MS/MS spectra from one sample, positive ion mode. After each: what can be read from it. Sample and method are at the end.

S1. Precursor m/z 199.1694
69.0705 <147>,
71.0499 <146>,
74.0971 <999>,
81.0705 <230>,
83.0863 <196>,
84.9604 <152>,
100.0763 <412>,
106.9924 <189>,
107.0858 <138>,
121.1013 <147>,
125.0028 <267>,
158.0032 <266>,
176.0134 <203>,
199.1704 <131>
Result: Ion C12H23O2+, likely [M+H]+ of C12H22O2; structure open. Some main peaks are unassigned, so the spectrum may be mixed. It comes off at 51 s.

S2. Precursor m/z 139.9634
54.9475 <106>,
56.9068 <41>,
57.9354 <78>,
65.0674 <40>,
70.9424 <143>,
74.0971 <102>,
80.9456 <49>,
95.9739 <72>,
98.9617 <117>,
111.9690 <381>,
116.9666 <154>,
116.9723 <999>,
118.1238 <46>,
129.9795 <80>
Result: Likely inorganic or metal-containing ion. Confidence 0.80. It comes off at 52 s.

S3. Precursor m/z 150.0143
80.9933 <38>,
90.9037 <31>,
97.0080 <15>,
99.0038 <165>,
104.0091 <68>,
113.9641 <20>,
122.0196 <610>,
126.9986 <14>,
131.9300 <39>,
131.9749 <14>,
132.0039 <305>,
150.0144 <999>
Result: Neutral losses: H2O to 132.0039, CO to 122.0196, CH2O2 to 104.0091. No formula scored well. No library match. It comes off at 52 s.

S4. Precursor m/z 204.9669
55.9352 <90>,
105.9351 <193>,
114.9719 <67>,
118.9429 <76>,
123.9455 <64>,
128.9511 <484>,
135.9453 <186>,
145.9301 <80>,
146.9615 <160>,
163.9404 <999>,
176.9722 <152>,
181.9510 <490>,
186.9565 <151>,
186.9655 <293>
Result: Likely inorganic or metal-containing ion. Confidence 0.80. It comes off at 52 s.

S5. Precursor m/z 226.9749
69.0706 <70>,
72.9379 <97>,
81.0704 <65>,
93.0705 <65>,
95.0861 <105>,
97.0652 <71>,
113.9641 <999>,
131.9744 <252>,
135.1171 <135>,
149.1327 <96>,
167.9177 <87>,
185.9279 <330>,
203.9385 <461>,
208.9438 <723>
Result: Likely inorganic or metal-containing ion. Confidence 0.80. It comes off at 53 s.

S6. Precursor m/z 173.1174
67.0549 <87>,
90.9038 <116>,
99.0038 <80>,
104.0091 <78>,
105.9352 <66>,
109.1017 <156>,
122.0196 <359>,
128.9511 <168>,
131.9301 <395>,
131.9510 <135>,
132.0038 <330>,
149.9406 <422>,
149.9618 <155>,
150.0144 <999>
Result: Best ion formula, uncertain: C9H17O3+. Another ion of the same compound would help confirm this. Some main peaks are unassigned, so the spectrum may be mixed. It comes off at 53 s.

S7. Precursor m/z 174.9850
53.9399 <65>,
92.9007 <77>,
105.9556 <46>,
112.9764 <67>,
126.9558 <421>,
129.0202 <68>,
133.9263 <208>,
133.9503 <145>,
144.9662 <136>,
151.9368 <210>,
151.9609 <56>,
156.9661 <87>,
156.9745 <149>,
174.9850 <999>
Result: Likely inorganic or metal-containing ion. Confidence 0.80. It comes off at 53 s.

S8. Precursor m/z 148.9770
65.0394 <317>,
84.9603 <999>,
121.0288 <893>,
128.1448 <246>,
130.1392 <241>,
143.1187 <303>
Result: Neutral losses: CH2O2 + H2O to 84.9603. No formula scored well. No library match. It comes off at 54 s.

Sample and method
Acquired on: Q Exactive
Sample: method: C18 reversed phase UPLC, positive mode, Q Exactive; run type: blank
Study: Massive Cotton pos gutcontent faeces
Repository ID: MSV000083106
